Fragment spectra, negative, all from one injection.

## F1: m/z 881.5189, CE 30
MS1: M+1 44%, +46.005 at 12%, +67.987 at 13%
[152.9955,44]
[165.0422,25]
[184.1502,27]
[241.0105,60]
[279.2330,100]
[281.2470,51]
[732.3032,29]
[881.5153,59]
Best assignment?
Likely formula C47H79O13P ([M-H]-, ion C47H78O13P-). RT 13.0 min.

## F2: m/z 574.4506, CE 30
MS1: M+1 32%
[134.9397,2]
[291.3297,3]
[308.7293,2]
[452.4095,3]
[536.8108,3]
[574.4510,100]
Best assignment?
Ion formula probably C32H64NO5S-. This scan alone may not settle the call. RT 12.8 min.

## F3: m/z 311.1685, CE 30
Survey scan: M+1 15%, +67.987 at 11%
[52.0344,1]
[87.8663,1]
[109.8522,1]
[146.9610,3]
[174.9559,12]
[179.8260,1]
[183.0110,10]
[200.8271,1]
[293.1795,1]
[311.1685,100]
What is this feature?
Ion formula probably C17H27O3S-. The call may need more than this one scan. RT 12.6 min.

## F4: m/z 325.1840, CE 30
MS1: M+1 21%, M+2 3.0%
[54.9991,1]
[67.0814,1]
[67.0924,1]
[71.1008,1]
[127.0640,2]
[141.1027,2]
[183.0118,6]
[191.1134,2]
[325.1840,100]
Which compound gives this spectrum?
Ion formula probably C18H29O3S-. RT 12.3 min.

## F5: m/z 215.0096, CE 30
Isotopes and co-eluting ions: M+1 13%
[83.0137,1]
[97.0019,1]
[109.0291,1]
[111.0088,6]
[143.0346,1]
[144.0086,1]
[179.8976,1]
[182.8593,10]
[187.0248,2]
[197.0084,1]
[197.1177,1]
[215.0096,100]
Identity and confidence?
Ion formula probably C10H3N2O4-. RT 12.4 min.

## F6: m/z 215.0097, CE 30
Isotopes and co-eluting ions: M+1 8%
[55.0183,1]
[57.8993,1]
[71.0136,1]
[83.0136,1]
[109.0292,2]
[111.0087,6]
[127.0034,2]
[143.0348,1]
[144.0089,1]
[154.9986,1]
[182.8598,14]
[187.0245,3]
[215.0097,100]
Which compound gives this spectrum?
Ion formula probably C10H3N2O4-. RT 12.9 min.

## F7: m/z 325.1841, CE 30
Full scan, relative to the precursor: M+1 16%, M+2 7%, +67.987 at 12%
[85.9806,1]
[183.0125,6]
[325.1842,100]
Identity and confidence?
Likely formula C18H30O3S ([M-H]-, ion C18H29O3S-). Likely class: Benzene and substituted derivatives. This scan alone may not settle the call. Estimated probability 0.83. RT 12.5 min.
Ranked candidates for C18H30O3S [M-H]-: Dodecylbenzenesulfonic acid, CCCCCCCCCCCCc1ccc(S(=O)(=O)O)cc1: 0.30; 4-dodecan-3-ylbenzenesulfonic acid, CCCCCCCCCC(CC)c1ccc(S(=O)(=O)O)cc1: 0.11; 2-dodecylbenzenesulfonic acid, CCCCCCCCCCCCc1ccccc1S(=O)(=O)O: 0.07; something else: 0.52
Peak assignments: 183.0125 C8H7O3S-; 325.1842 precursor

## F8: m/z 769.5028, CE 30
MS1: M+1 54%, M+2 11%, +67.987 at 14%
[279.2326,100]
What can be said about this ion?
Likely formula C42H75O10P ([M-H]-, ion C42H74O10P-). Likely class: Glycerophospholipids. Estimated probability 0.81. RT 12.2 min.
Peak assignments: 279.2326 C18H31O2-

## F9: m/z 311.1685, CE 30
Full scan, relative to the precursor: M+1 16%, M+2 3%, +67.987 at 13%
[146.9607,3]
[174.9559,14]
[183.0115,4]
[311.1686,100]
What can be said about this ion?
Ion formula C17H27O3S-; adduct and structure open. This scan alone may not settle the call. RT 11.9 min.

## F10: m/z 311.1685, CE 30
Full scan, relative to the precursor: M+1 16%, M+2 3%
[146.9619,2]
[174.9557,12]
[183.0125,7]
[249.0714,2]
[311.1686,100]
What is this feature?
Ion formula probably C17H27O3S-. RT 12.9 min.

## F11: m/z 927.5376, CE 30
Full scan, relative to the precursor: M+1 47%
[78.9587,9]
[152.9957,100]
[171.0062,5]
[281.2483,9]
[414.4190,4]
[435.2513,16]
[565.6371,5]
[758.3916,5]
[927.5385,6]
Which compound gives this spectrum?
[M-H]- of C45H86O15P2; a weak lead is CCCCCCCCC=CCCCCCCCC(=O)OCC(O)COP(=O)(O)OCC(O)COP(=O)(O)OCC(O)COC(=O)CCCCCCCC=CCCCCCCCC or something close to it. Estimated probability 0.53. RT 11.8 min.
Ranked candidates for C45H86O15P2 [M-H]-: CCCCCCCCC=CCCCCCCCC(=O)OCC(O)COP(=O)(O)OCC(O)COP(=O)(O)OCC(O)COC(=O)CCCCCCCC=CCCCCCCCC: 0.53; something else: 0.47
Peak assignments: 78.9587 O3P-; 152.9957 C3H6O5P-; 171.0062 C3H8O6P-; 281.2483 C18H33O2-; 435.2513 C21H40O7P-; 927.5385 precursor

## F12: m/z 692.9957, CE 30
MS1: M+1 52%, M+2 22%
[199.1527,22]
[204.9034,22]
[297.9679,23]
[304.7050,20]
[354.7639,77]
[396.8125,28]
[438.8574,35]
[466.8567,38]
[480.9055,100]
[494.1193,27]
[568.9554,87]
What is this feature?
Reads as inorganic or metal-containing ion. Estimated probability 0.80. RT 12.1 min.

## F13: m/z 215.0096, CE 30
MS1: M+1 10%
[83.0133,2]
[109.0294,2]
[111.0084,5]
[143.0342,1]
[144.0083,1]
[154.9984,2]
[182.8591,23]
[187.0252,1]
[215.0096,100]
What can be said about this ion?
Ion formula probably C10H3N2O4-. RT 12.5 min.

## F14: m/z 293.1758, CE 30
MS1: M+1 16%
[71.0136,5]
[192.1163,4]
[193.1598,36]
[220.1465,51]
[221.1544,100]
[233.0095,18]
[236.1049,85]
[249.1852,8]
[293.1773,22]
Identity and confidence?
[M-H]- of C17H26O4; probably CC(C)(C)C1=CC(O)(CCC(=O)O)C=C(C(C)(C)C)C1=O or a near isomer. Likely class: Prenol lipids. Estimated probability 0.81. RT 12.3 min.
Ranked candidates for C17H26O4 [M-H]-: CC(C)(C)C1=CC(O)(CCC(=O)O)C=C(C(C)(C)C)C1=O: 0.44; something else: 0.56
Peak assignments: 71.0136 C3H3O2-; 193.1598 C13H21O-; 220.1465 C14H20O2-•; 221.1544 C14H21O2-; 236.1049 C13H16O4-•; 249.1852 C16H25O2-; 293.1773 precursor

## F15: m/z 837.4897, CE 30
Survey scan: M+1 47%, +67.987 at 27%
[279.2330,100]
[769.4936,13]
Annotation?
Ion formula probably C43H75NaO12P-. This ion alone may not settle the call. Estimated probability 0.52. RT 12.2 min.
Peak assignments: 279.2330 C18H31O2-

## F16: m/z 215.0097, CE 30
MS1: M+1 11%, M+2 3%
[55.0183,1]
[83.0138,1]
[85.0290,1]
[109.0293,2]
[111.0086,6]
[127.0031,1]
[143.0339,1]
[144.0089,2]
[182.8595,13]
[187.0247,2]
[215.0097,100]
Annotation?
Ion formula probably C10H3N2O4-. RT 11.9 min.

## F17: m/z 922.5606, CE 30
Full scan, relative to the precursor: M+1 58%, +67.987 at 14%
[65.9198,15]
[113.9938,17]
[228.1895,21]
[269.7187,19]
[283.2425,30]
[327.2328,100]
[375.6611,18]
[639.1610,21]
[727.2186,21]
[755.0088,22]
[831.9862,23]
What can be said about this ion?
Likely the lipid PC 44:12 (C52H80NO8P, [M+HCOO]-). Some main peaks are unassigned, so the spectrum may be mixed. RT 13.0 min.

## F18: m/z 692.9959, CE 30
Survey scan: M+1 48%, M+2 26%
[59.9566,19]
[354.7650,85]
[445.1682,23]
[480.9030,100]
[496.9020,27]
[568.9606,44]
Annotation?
Reads as inorganic or metal-containing ion. Estimated probability 0.80. RT 12.2 min.

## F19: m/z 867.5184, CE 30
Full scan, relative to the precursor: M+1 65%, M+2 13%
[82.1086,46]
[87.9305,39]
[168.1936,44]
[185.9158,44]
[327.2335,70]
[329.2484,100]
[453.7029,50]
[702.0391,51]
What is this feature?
Likely formula C50H77O10P ([M-H]-, ion C50H76O10P-). Some main peaks are unassigned, so the spectrum may be mixed. RT 12.1 min.

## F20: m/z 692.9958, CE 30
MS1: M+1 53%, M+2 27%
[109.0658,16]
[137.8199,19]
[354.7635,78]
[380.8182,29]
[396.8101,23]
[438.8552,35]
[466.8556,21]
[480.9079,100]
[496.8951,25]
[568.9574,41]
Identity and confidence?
Reads as inorganic or metal-containing ion. Estimated probability 0.80. RT 12.7 min.

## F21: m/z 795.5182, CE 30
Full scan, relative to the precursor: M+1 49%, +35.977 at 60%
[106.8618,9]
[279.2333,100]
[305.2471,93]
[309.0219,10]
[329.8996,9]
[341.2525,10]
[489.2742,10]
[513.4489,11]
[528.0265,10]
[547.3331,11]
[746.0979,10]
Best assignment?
Ion formula probably C44H76O10P-. RT 13.0 min.

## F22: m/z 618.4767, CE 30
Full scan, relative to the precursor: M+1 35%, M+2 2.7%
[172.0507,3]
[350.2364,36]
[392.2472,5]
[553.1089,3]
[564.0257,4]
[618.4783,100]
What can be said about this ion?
Ion formula probably C34H68NO6S-. Likely class: Fatty Acyls. Estimated probability 0.86. RT 12.7 min.
Ranked candidates for C34H69NO6S [M-H]-: Sulfobacin A, CC(C)CCCCCCCCCCCC(O)CC(=O)NC(CS(=O)(=O)O)C(O)CCCCCCCCCCCC(C)C: 0.40; CCCCCCCCCCCCCCCC(O)C(=O)NC(CS(=O)(=O)O)C(O)CCCCCCCCCCCCCC: 0.13; CCCCCCCCCCCCCCCCC(O)C(CS(=O)(=O)O)NC(=O)C(O)CCCCCCCCCCCCC: 0.04; CCCCCCCCCCCCCCCCCCCC(O)C(CS(=O)(=O)O)NC(=O)C(O)CCCCCCCCCC: 0.03; CCCCCCCCCCCCCCCCCCC(O)C(CS(=O)(=O)O)NC(=O)C(O)CCCCCCCCCCC: 0.03; something else: 0.37
Peak assignments: 350.2364 C17H36NO4S-; 392.2472 C19H38NO5S-; 618.4783 precursor

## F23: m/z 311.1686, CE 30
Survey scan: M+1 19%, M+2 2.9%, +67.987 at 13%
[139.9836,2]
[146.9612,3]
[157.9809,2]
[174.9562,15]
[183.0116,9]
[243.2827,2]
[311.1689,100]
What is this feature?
Ion formula probably C17H27O3S-. The call may need more than this one scan. RT 12.1 min.

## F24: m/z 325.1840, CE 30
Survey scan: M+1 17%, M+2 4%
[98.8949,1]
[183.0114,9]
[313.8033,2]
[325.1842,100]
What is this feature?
Likely formula C18H30O3S ([M-H]-, ion C18H29O3S-). Likely class: Benzene and substituted derivatives. Estimated probability 0.79. RT 12.8 min.
Ranked candidates for C18H30O3S [M-H]-: Dodecylbenzenesulfonic acid, CCCCCCCCCCCCc1ccc(S(=O)(=O)O)cc1: 0.30; 4-dodecan-3-ylbenzenesulfonic acid, CCCCCCCCCC(CC)c1ccc(S(=O)(=O)O)cc1: 0.10; 2-dodecylbenzenesulfonic acid, CCCCCCCCCCCCc1ccccc1S(=O)(=O)O: 0.05; something else: 0.55
Peak assignments: 183.0114 C8H7O3S-; 325.1842 precursor

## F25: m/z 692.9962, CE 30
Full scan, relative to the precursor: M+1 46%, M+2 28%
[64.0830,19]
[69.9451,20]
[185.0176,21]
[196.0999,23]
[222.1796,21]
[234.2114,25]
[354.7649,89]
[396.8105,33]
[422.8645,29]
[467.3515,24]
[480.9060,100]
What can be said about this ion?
Reads as inorganic or metal-containing ion. This scan alone may not settle the call. Estimated probability 0.78. RT 12.5 min.

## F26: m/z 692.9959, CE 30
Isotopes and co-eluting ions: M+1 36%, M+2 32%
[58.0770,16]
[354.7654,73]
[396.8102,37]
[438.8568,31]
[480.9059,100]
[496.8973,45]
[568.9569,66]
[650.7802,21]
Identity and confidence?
Reads as inorganic or metal-containing ion. Estimated probability 0.80. RT 13.0 min.

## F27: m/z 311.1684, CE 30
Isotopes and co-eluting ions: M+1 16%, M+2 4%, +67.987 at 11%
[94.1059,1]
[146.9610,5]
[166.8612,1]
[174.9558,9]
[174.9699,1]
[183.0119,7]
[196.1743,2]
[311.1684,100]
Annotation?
Ion formula probably C17H27O3S-. The call may need more than this one scan. RT 12.4 min.

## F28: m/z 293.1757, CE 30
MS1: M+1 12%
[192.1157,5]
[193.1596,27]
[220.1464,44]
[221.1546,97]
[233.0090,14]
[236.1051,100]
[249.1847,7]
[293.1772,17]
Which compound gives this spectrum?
[M-H]- of C17H26O4; probably CC(C)(C)C1=CC(O)(CCC(=O)O)C=C(C(C)(C)C)C1=O or a near isomer. Likely class: Prenol lipids. Estimated probability 0.82. RT 12.8 min.
Ranked candidates for C17H26O4 [M-H]-: CC(C)(C)C1=CC(O)(CCC(=O)O)C=C(C(C)(C)C)C1=O: 0.44; something else: 0.56
Peak assignments: 193.1596 C13H21O-; 220.1464 C14H20O2-•; 221.1546 C14H21O2-; 236.1051 C13H16O4-•; 293.1772 precursor

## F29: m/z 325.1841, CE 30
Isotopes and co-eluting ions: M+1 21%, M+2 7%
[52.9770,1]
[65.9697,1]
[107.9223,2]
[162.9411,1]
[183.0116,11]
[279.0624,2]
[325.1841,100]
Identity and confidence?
Likely formula C18H30O3S ([M-H]-, ion C18H29O3S-). Likely class: Benzene and substituted derivatives. Estimated probability 0.86. RT 13.0 min.
Ranked candidates for C18H30O3S [M-H]-: Dodecylbenzenesulfonic acid, CCCCCCCCCCCCc1ccc(S(=O)(=O)O)cc1: 0.30; 4-dodecan-3-ylbenzenesulfonic acid, CCCCCCCCCC(CC)c1ccc(S(=O)(=O)O)cc1: 0.07; 2-dodecylbenzenesulfonic acid, CCCCCCCCCCCCc1ccccc1S(=O)(=O)O: 0.06; something else: 0.57
Peak assignments: 183.0116 C8H7O3S-; 325.1841 precursor

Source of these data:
Mass spectrometer: Thermo Q Exactive Orbitrap
Run type: pooled QC
Method: negative mode
Run details: treatment: Control Diet; sample source: Heart; material: Heart; chromatography: Reversed phase; Imtakt Cadenza CD-C18 (150 x 2.1mm, 3um)
Data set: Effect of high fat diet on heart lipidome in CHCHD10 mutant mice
